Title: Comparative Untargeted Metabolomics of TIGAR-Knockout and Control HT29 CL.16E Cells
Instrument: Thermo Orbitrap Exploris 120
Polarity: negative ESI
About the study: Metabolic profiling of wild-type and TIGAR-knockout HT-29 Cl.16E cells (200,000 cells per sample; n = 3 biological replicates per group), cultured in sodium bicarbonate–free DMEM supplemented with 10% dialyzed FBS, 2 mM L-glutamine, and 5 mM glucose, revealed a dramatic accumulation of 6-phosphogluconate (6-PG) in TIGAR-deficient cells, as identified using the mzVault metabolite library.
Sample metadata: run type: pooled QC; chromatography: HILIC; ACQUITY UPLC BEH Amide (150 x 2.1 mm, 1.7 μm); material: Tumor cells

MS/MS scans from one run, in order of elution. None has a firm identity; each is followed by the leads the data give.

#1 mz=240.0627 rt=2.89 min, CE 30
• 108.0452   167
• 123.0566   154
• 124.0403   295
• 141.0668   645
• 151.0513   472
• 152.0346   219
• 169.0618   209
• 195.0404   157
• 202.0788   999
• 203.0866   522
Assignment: Ion formula probably C9H10N3O5-. This ion alone may not settle the call. The spectrum may be mixed.
Annotated peaks: 195.0404 C8H7N2O4- | 169.0618 C7H9N2O3- | 152.0346 C7H6NO3- | 151.0513 C7H7N2O2- | 141.0668 C6H9N2O2- | 124.0403 C6H6NO2- | 123.0566 C6H7N2O- | 108.0452 C6H6NO-

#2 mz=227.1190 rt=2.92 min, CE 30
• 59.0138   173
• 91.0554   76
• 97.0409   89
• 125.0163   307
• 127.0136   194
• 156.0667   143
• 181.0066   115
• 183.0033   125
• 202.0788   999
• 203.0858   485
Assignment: By mass alone: 97.0409 C4H5N2O-, 91.0554 C7H7-. The spectrum may be mixed.

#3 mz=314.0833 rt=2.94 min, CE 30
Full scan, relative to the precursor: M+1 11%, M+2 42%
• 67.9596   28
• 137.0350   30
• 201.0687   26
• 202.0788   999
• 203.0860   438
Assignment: Ranked ion formulas (unconfirmed): C17H13FNO4- 0.55; C20H12NO3- 0.09. If right, neutral C17H14FNO4, [M-H]-.

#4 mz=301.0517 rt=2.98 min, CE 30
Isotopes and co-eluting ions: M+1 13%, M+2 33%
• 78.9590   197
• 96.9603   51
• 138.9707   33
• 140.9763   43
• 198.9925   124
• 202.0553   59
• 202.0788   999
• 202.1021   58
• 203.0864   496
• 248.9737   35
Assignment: Ranked ion formulas (unconfirmed): C12H15ClN2O3P- 0.09.

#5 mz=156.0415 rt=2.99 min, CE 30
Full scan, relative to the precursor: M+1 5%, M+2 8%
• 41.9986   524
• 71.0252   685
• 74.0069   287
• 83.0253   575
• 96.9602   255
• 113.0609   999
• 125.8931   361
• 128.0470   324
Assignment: Ion formula probably C5H6N3O3-.
Annotated peaks: 128.0470 C4H6N3O2- | 83.0253 C3H3N2O- | 71.0252 C2H3N2O- | 41.9986 CNO-

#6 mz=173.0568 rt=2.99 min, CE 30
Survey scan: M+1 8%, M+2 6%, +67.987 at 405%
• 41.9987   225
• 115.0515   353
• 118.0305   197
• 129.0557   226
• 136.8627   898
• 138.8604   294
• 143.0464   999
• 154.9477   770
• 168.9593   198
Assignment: Ion formula probably C6H9N2O4-.

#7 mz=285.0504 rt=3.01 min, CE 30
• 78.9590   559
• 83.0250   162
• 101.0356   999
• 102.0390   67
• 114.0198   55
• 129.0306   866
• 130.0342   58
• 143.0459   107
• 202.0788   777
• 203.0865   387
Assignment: By mass alone: 143.0459 C5H7N2O3-, 114.0198 C4H4NO3-, 101.0356 C3H5N2O2-, 83.0250 C3H3N2O-. The spectrum may be mixed.

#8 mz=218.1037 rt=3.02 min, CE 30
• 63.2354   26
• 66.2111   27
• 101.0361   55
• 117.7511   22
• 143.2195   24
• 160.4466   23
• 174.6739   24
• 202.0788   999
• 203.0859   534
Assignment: Ion formula probably C9H16NO5-. Much of the strong signal is not assigned to this ion. The spectrum may be mixed.
